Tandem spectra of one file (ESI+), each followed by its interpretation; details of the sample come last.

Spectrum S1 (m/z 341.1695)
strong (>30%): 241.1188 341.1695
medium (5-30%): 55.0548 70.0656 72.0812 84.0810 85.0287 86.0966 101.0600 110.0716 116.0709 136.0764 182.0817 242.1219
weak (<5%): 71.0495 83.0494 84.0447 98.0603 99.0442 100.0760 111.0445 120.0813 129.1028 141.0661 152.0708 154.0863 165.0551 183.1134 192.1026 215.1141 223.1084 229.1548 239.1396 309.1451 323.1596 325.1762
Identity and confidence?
By mass alone: 141.0661 C6H9N2O2+, 136.0764 C8H10NO+, 116.0709 C5H10NO2+, 110.0716 C5H8N3+, 101.0600 C5H9O2+, 86.0966 C5H12N+, 85.0287 C4H5O2+, 84.0810 C5H10N+, 72.0812 C4H10N+, 70.0656 C4H8N+, 55.0548 C4H7+. No formula scored well. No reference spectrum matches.

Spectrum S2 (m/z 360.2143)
strong (>30%): 86.0966 [C5H12N+] 199.1812 [C11H23N2O+]
medium (5-30%): 70.0656 [C4H8N+] 84.0811 [C5H10N+] 109.1016 [C8H13+] 130.0867 [C6H12NO2+] 200.1848 203.1032 [C8H15N2O4+] 227.1757 [C12H23N2O2+] 232.1700 [C15H22NO+]
weak (<5%): 69.0702 [C5H9+] 72.0812 [C4H10N+] 87.1000 231.0978 [C9H15N2O5+] 247.1293 [C10H19N2O5+]
Annotation?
Likely formula C16H29N3O6 ([M+H]+, ion C16H30N3O6+). (p = 0.97).
Candidates for C16H29N3O6 [M+H]+, with the chance of each: Ile-Ile-Asp, CCC(C)C(N)C(=O)NC(C(=O)NC(CC(=O)O)C(=O)O)C(C)CC, p=0.11 | Ile-Leu-Asp, CCC(C)C(N)C(=O)NC(CC(C)C)C(=O)NC(CC(=O)O)C(=O)O, p=0.09 | Leu-Ile-Asp, CCC(C)C(NC(=O)C(N)CC(C)C)C(=O)NC(CC(=O)O)C(=O)O, p=0.08 | Leu-Leu-Asp, CC(C)CC(N)C(=O)NC(CC(C)C)C(=O)NC(CC(=O)O)C(=O)O, p=0.06 | none of these, p=0.66

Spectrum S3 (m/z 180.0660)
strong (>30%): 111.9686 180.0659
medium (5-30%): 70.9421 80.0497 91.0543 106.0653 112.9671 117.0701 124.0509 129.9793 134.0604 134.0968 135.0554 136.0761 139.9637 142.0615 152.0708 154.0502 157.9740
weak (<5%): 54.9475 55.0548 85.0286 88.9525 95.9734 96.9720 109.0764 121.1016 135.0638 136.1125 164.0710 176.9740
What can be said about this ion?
Ion formula probably C9H10NO3+. The call may need more than this one scan.

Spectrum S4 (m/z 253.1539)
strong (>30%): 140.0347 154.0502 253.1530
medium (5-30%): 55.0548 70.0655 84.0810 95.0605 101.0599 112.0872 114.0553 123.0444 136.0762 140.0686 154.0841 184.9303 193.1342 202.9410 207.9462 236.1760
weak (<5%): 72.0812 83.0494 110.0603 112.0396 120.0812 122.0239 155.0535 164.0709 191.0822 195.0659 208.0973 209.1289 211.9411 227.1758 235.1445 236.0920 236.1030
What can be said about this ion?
Ion formula probably C11H22N2NaO3+.

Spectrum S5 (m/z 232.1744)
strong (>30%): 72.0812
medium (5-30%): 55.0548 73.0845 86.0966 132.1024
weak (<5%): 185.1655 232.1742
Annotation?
Likely formula C11H22N2O3 ([M+H]+, ion C11H23N2O3+). Class: Carboxylic acids and derivatives. The selected precursor is its M+1 isotope peak. (p = 0.93).

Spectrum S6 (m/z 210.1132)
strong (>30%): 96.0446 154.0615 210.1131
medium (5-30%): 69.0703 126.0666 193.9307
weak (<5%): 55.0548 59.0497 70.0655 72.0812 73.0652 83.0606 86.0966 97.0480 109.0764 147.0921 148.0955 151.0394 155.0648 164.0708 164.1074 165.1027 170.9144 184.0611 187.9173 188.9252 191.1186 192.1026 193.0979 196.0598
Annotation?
By mass alone: 154.0615 C6H8N3O2+, 147.0921 C9H11N2+, 96.0446 C5H6NO+, 69.0703 C5H9+. No formula scored well. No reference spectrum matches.

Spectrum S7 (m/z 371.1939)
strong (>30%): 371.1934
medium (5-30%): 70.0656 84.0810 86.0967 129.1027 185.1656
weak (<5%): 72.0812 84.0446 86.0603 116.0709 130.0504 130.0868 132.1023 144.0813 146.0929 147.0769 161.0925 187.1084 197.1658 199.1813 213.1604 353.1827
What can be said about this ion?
Tentative formulas, best first: C16H27N4O6+ (100% of fragment height). The first would be C16H26N4O6 as [M+H]+. If C16H27N4O6+: peaks explained: 353.1827 C16H25N4O5+, 213.1604 C11H21N2O2+, 199.1813 C11H23N2O+, 187.1084 C8H15N2O3+, 185.1656 C10H21N2O+, 161.0925 C6H13N2O3+, 147.0769 C5H11N2O3+, 146.0929 C5H12N3O2+, 130.0868 C6H12NO2+, 130.0504 C5H8NO3+, 129.1027 C6H13N2O+, 116.0709 C5H10NO2+, 86.0967 C5H12N+, 86.0603 C4H8NO+, 84.0810 C5H10N+, 84.0446 C4H6NO+, 72.0812 C4H10N+, 70.0656 C4H8N+. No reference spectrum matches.

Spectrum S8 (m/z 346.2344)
strong (>30%): 86.0966 [C5H12N+] 199.1812 [C11H23N2O+]
medium (5-30%): 72.0812 [C4H10N+] 87.1000 173.1290 [C8H17N2O2+] 200.1847 201.1241 [C9H17N2O3+] 227.1757 [C12H23N2O2+] 229.1186 [C10H17N2O4+]
weak (<5%): 69.0703 70.0655 [C4H8N+] 84.0446 84.0810 [C5H10N+] 102.0552 116.0709 118.0865 129.1027 143.1183 148.0608 183.1134 215.1394 230.1389 233.1499
What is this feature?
Tentatively Leu-Leu-Thr, CC(C)CC(N)C(=O)NC(CC(C)C)C(=O)NC(C(=O)O)C(C)O or a related isomer (C16H31N3O5, [M+H]+). Class: Polypeptides. (p = 0.50).

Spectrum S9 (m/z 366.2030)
strong (>30%): 84.0811 [C5H10N+] 86.0966 [C5H12N+] 110.0716 [C5H8N3+] 136.0762 [C8H10NO+] 142.0502 [C6H8NO3+] 144.0815 [C10H10N+] 237.1353 249.1602 [C14H21N2O2+]
medium (5-30%): 70.0655 [C4H8N+] 72.0812 [C4H10N+] 84.0447 [C4H6NO+] 114.0553 [C5H8NO2+] 116.0711 [C5H10NO2+] 129.1028 [C6H13N2O+] 137.0795 166.0616 [C7H8N3O2+] 253.1192 [C12H17N2O4+] 269.1610
Identity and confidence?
Tentatively Ile-Tyr-Ala, CCC(C)C(N)C(=O)NC(Cc1ccc(O)cc1)C(=O)NC(C)C(=O)O or a related isomer (C18H27N3O5, [M+H]+). (p = 0.50).

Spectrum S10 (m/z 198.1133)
strong (>30%): 98.0603 [C5H8NO+] 128.9512 152.0711 [C8H10NO2+] 152.1074 [C9H14NO+] 158.9617 180.1024 [C10H14NO2+] 198.1132 [C10H16NO3+ (precursor)]
medium (5-30%): 55.0548 [C4H7+] 70.0656 [C4H8N+] 72.0812 [C4H10N+] 74.0968 [C4H12N+] 88.9686 100.0759 [C5H10NO+] 101.0600 [C5H9O2+] 106.9923 108.0446 [C6H6NO+] 125.0031 126.0919 [C7H12NO+] 134.0606 [C8H8NO+] 135.9460 138.0919 [C8H12NO+] 146.9618 154.0867 [C8H12NO2+] 158.0032 176.9740 180.0661 182.0820 [C9H12NO3+]
weak (<5%): 55.9350 107.9508 129.9794 135.0809 [C9H11O+] 152.0169 153.1029 165.0549 174.9858 181.0867 [C10H13O3+]
Best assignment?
Likely formula C10H15NO3 ([M+H]+, ion C10H16NO3+). (p = 0.85).

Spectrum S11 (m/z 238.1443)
strong (>30%): 138.0919 [C8H12NO+] 238.1444 [C13H20NO3+ (precursor)]
medium (5-30%): 55.0548 [C4H7+] 86.0968 [C5H12N+] 101.0600 [C5H9O2+] 108.0446 [C6H6NO+] 120.0812 [C8H10N+] 126.0554 [C6H8NO2+] 137.1080 146.0607 152.0711 [C8H10NO2+] 179.1185 192.0663 192.1026 [C11H14NO2+] 193.0980 193.9308 211.1083 215.9122 220.0963 221.0925 221.1288 222.1129 [C12H16NO3+]
weak (<5%): 83.0495 [C5H7O+] 107.0495 [C7H7O+] 121.0845 140.0713 [C7H10NO2+] 170.9146 180.0663 [C9H10NO3+] 185.9020 188.9254 192.1136 194.0821 [C10H12NO3+] 211.9415
Identity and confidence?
Ion formula probably C13H20NO3+. The call may need more than this one scan. (p = 0.83).

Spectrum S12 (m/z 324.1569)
strong (>30%): 120.0811 [C8H10N+] 131.0819 [C5H11N2O2+] 159.0766 [C6H11N2O3+] 166.0865 [C9H12NO2+]
medium (5-30%): 60.0449 [C2H6NO+] 70.0655 [C4H8N+] 72.0811 [C4H10N+] 83.0606 [C4H7N2+] 84.0446 [C4H6NO+] 84.0810 [C5H10N+] 86.0966 [C5H12N+] 87.0555 [C3H7N2O+] 121.0845 125.0713 [C6H9N2O+] 136.0762 [C8H10NO+] 196.0974 [C10H14NO3+] 220.1195 [C9H18NO5+] 225.1235 [C11H17N2O3+] 237.1235 [C12H17N2O3+] 247.1081 [C13H15N2O3+] 306.1452 [C15H20N3O4+] 307.1290 [C15H19N2O5+]
weak (<5%): 101.0598 129.1026 167.0901 181.0977 207.1135 211.1445
Identity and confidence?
Tentatively Ser-Ala-Phe, CC(NC(=O)C(N)CO)C(=O)NC(Cc1ccccc1)C(=O)O or a related isomer (C15H21N3O5, [M+H]+). Class: Polypeptides. (p = 0.65).
Candidates for C15H21N3O5 [M+H]+, with the chance of each: Ser-Ala-Phe, CC(NC(=O)C(N)CO)C(=O)NC(Cc1ccccc1)C(=O)O, p=0.65 | none of these, p=0.35

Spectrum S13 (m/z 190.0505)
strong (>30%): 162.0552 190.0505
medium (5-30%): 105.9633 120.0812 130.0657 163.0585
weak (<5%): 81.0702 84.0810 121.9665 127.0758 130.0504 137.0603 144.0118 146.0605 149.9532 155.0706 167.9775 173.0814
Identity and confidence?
Losses from the precursor: CO to 162.0552. Tentative formulas, best first: C10H8NO3+ (43% of fragment height). The first would be C10H7NO3 as [M+H]+. If C10H8NO3+: fragments: 162.0552 C9H8NO2+, 146.0605 C9H8NO+. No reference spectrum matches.

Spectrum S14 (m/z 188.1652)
strong (>30%): 101.0600 [C5H9O2+] 162.0553 188.1651 [C10H22NO2+ (precursor)]
medium (5-30%): 55.0548 [C4H7+] 88.1123 [C5H14N+] 100.0759 [C5H10NO+] 120.0812 144.0812 146.0604 170.1544 [C10H20NO+]
weak (<5%): 55.0184 58.0657 59.0497 71.0859 [C5H11+] 72.0812 83.0494 [C5H7O+] 84.0447 86.0967 102.0633 118.0655 121.9665 126.1282 130.0503 137.0604 147.0638 170.0605 173.0814
Which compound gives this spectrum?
Likely formula C10H21NO2 ([M+H]+, ion C10H22NO2+). (p = 0.81).

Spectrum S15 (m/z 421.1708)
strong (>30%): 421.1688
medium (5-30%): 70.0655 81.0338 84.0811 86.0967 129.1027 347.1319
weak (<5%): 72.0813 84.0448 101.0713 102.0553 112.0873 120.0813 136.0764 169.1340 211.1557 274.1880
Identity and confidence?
By mass alone: 169.1340 C9H17N2O+, 136.0764 C8H10NO+, 129.1027 C6H13N2O+, 120.0813 C8H10N+, 112.0873 C5H10N3+, 102.0553 C4H8NO2+, 101.0713 C4H9N2O+, 86.0967 C5H12N+, 84.0811 C5H10N+, 84.0448 C4H6NO+, 81.0338 C5H5O+, 72.0813 C4H10N+, 70.0655 C4H8N+. No formula scored well. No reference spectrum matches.

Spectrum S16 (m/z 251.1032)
strong (>30%): 86.0968 119.0166 123.0922 [C7H11N2+] 133.0802 152.0713 [C8H10NO2+] 233.0926 [C12H13N2O3+] 234.1606 251.1033 [C12H15N2O4+ (precursor)]
medium (5-30%): 55.0548 [C4H7+] 73.0288 [C3H5O2+] 84.0811 [C5H10N+] 101.0601 [C5H9O2+] 121.0764 [C7H9N2+] 129.1027 130.0869 [C6H12NO2+] 151.1236 [C9H15N2+] 205.0978 [C11H13N2O2+] 206.0821 [C11H12NO3+] 207.0771 [C10H11N2O3+] 207.1134 [C11H15N2O2+] 211.9414 234.1127
Annotation?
Ion formula probably C12H15N2O4+. (p = 0.63).
